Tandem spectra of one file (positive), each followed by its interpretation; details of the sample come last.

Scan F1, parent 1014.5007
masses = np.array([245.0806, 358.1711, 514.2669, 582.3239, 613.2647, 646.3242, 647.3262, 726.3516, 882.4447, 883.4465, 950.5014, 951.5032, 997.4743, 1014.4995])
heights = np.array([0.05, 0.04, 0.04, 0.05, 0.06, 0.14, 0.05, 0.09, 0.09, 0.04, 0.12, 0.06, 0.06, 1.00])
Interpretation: Neutral losses: NH3 to 997.4743. RT = 2.6 min

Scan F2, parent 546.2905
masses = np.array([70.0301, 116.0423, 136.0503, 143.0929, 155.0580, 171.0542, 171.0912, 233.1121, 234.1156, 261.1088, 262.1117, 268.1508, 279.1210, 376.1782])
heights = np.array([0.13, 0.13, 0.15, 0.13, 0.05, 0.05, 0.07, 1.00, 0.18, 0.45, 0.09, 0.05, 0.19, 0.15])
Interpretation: Small ions: 171.0912 C11H11N2+, 143.0929 C5H11N4O+. RT = 2.7 min

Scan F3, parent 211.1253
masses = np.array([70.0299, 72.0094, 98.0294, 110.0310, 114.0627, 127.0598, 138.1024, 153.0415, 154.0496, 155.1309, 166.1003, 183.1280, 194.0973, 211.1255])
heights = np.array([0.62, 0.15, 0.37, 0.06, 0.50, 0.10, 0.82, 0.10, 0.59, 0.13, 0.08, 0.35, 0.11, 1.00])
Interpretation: Neutral losses: NH3 to 194.0973. RT = 2.7 min

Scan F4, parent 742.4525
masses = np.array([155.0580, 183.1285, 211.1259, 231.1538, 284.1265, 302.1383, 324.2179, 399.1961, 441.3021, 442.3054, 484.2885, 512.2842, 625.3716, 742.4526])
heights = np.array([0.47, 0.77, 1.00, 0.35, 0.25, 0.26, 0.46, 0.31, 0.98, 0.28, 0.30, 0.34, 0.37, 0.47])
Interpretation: Best ion formula, uncertain: C38H60N7O8+. This spectrum alone may not be enough to confirm it. (p = 0.55). RT = 3.5 min.
Possible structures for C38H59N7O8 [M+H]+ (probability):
  CCC(C)C(NC(=O)C(NC(=O)C1CCCN1C(=O)C(Cc1ccccc1)NC(=O)C1CCCN1C(=O)CN)C(C)CC)C(=O)NC(C(=O)O)C(C)C 0.13
  CCC(C)C(NC(=O)C1CCCN1C(=O)C(Cc1ccccc1)NC(=O)C1CCCN1C(=O)CN)C(=O)NC(CC(C)C)C(=O)NC(C(=O)O)C(C)C 0.07
  none of these 0.80
Annotated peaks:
  155.0580: C7H9NO3+•
  284.1265: C15H16N4O2+•
  302.1383: C17H20NO4+
  399.1961: C27H27O3+
  484.2885: C21H38N7O6+
  742.4526: C38H60N7O8+ (precursor)

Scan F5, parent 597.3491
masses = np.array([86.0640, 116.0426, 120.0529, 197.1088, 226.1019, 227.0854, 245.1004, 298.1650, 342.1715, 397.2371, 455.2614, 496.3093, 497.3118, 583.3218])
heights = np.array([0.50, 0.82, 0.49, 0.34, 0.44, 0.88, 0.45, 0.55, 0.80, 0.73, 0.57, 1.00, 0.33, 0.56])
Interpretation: No annotation. RT = 3.5 min

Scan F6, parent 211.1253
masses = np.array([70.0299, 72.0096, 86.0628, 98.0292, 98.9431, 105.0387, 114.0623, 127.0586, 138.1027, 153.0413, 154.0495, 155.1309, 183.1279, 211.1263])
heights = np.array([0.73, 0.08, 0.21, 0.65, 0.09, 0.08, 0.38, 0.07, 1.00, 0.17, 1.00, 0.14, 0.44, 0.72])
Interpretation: Unknown. RT = 4.0 min

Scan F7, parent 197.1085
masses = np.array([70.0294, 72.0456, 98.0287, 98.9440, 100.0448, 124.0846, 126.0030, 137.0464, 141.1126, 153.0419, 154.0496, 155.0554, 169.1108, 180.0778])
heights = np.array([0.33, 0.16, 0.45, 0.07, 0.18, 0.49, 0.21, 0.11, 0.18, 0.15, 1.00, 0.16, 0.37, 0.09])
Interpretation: Unknown. RT = 4.0 min

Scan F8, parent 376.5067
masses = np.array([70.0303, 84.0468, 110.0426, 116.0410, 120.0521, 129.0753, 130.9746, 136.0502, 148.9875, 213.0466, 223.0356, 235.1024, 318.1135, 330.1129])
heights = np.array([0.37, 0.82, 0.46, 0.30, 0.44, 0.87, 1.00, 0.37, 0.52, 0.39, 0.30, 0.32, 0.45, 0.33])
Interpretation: Reads as inorganic or metal-containing ion. A better scan would help confirm this. (p = 0.74). RT = 4.1 min

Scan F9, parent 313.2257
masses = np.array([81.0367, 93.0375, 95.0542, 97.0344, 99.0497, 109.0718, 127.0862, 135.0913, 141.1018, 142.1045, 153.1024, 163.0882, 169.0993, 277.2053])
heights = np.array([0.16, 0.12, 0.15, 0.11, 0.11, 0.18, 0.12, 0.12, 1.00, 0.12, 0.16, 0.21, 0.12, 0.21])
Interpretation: Small ions: 153.1024 C8H13N2O+, 141.1018 C7H13N2O+, 135.0913 C8H11N2+, 127.0862 C6H11N2O+. RT = 4.1 min

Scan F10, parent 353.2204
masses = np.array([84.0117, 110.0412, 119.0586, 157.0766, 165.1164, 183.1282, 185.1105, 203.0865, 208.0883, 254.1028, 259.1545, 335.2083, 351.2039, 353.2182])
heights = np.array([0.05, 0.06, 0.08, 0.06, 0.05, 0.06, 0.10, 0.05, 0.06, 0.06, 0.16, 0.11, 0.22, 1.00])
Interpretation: Neutral losses: H2O to 335.2083. RT = 4.1 min

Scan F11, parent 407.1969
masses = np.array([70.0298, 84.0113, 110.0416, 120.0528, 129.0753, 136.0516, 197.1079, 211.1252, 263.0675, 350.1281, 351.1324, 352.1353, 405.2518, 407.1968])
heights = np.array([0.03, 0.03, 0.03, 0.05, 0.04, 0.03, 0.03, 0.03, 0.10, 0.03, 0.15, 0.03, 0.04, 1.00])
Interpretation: Neutral losses: C4H8 to 351.1324. RT = 4.1 min

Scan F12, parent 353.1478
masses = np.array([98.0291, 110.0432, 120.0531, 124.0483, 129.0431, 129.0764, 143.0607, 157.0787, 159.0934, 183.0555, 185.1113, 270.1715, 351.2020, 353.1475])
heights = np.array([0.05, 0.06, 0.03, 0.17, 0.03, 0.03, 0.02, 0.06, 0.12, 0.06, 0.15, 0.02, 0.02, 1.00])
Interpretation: Best ion formula, uncertain: C18H22N2NaO4+. A better scan would help confirm this. RT = 4.2 min

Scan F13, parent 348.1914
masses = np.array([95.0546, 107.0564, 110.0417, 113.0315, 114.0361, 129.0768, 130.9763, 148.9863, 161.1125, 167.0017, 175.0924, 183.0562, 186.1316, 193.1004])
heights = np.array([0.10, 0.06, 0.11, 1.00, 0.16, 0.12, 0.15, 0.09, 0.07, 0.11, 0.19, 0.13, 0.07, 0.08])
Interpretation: Best ion formula, uncertain: C18H26N3O4+. This ion alone may not settle the call. Much of the strong signal is not assigned to this ion. RT = 4.2 min

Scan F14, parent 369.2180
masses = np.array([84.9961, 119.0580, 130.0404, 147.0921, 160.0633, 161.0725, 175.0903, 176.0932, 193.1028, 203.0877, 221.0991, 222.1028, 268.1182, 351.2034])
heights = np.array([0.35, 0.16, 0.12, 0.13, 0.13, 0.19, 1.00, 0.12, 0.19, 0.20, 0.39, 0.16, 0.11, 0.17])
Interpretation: Small ions: 147.0921 C9H11N2+, 130.0404 C7H4N3+. RT = 4.3 min

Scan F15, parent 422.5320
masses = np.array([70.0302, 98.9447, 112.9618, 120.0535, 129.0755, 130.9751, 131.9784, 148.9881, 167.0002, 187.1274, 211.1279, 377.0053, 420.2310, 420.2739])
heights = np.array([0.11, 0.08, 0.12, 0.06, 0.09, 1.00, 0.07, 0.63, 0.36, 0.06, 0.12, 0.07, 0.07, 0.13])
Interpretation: Reads as inorganic or metal-containing ion. (p = 0.80). RT = 4.4 min

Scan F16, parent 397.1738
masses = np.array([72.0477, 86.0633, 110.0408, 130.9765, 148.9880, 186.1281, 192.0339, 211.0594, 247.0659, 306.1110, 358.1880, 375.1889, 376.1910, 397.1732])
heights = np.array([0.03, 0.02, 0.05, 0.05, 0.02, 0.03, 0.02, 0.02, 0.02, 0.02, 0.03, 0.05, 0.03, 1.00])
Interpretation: Best ion formula, uncertain: C20H26N2NaO5+. A better scan would help confirm this. RT = 4.6 min

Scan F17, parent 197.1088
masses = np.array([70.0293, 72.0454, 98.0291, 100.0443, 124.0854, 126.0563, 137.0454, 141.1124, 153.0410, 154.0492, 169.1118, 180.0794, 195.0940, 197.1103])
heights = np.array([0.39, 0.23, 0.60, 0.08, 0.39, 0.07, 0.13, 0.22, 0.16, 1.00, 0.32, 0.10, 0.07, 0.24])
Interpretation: Unknown. RT = 5.3 min

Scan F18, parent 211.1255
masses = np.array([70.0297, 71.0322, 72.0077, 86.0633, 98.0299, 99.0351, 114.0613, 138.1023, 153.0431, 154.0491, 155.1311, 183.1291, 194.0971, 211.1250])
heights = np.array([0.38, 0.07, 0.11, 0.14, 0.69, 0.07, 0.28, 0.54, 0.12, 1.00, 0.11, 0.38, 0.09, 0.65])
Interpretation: Neutral losses: CO to 183.1291. RT = 5.3 min

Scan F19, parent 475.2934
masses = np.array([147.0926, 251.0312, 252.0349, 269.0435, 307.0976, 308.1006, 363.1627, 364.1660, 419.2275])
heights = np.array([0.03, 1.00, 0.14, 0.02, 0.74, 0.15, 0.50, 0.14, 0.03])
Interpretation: Best ion formula, uncertain: C26H35N8O+. This ion alone may not settle the call. Much of the strong signal is not assigned to this ion. RT = 5.7 min

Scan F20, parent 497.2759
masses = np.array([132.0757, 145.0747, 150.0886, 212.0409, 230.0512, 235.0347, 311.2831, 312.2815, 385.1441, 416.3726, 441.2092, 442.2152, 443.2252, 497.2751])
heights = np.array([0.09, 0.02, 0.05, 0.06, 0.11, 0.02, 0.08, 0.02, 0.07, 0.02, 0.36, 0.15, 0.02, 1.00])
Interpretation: Best ion formula, uncertain: C26H34N8NaO+. A better scan would help confirm this. RT = 5.7 min

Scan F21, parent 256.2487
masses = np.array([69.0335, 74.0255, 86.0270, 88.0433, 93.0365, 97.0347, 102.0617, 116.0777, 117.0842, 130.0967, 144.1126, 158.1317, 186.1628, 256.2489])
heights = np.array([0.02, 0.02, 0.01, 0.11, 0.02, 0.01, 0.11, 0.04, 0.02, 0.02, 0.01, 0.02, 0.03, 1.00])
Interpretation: No annotation. RT = 5.9 min

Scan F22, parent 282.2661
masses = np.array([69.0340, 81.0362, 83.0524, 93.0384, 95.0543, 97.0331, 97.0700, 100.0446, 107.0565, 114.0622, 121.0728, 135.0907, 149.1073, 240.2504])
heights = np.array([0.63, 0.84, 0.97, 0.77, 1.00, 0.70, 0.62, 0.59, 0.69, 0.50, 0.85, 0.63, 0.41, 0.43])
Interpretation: Small ions: 69.0340 C4H5O+. RT = 6.0 min

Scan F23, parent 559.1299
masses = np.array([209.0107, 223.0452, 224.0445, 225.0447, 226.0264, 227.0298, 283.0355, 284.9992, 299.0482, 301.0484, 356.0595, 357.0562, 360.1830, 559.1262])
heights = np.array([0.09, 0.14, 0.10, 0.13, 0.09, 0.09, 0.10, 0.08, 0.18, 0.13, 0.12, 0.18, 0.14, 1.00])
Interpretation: Best ion formula, uncertain: C26H25ClN6NaO3S+. A better scan would help confirm this. (p = 0.69). RT = 6.2 min.
Possible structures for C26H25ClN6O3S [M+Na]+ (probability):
  N#CCCN(C1CCCC1)S(=O)(=O)c1ccc(Nc2ncc3c(n2)-c2ccc(Cl)cc2NC(=O)C3)cc1 0.08
  [C-]#[N+]CCN(C1CCCC1)S(=O)(=O)c1ccc(Nc2ncc3c(n2)-c2ccc(Cl)cc2NC(=O)C3)cc1 0.03
  none of these 0.89
Annotated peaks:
  284.9992: C13H6ClN4S+
  559.1262: C26H25ClN6NaO3S+ (precursor)

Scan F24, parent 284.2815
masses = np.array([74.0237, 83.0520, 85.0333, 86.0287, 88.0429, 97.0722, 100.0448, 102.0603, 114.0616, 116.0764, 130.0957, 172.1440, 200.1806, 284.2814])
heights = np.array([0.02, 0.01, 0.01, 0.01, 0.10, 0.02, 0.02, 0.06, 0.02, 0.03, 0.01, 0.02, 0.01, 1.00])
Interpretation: Small ions: 74.0237 C2H4NO2+. RT = 6.3 min

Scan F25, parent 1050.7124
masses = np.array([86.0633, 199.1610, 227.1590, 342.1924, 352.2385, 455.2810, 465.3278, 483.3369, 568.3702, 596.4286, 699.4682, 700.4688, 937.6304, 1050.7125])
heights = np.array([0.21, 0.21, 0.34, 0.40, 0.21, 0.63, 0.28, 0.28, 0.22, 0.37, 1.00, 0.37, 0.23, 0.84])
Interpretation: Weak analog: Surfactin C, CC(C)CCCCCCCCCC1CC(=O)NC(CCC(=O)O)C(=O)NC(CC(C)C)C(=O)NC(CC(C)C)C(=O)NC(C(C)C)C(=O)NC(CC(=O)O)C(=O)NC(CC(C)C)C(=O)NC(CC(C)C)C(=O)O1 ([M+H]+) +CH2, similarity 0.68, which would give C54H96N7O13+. RT = 6.5 min

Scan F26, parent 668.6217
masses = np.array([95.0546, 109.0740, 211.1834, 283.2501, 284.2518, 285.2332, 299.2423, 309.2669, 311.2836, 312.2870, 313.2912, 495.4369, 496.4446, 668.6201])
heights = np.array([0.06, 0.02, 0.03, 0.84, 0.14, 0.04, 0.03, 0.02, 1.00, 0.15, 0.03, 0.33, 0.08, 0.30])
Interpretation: Best ion formula, uncertain: C41H82NO5+. A better scan would help confirm this. RT = 6.5 min

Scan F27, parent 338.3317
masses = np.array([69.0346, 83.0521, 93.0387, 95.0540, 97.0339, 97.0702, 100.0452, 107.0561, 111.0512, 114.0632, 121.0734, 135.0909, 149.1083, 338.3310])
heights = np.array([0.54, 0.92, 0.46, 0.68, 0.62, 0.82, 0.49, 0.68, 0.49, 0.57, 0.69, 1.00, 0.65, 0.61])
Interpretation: No annotation. RT = 6.8 min

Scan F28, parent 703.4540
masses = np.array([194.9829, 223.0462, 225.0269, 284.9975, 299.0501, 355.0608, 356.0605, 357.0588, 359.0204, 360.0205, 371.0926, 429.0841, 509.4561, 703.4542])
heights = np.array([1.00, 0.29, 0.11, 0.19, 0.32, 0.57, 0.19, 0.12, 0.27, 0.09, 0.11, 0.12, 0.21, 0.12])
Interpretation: Best ion formula, uncertain: C35H69NaO10P+. This ion alone may not settle the call. RT = 6.9 min

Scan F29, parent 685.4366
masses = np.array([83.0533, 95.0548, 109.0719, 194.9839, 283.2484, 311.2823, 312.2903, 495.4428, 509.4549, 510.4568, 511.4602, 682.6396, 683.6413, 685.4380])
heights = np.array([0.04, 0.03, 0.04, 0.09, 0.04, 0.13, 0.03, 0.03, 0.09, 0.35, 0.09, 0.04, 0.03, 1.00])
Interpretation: Composition C42H63NaO4P+; not identified further. This ion alone may not settle the call. RT = 7.0 min

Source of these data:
Organism or sample type: Staphylococcus sp.
MS platform: impact HD
Extract: SPE HLB, 100% MeOH elution
Material: culture extract of skin isolate
Medium: TSB
Setting: human skin isolate
Study: Human Skin Microbiome Isolates
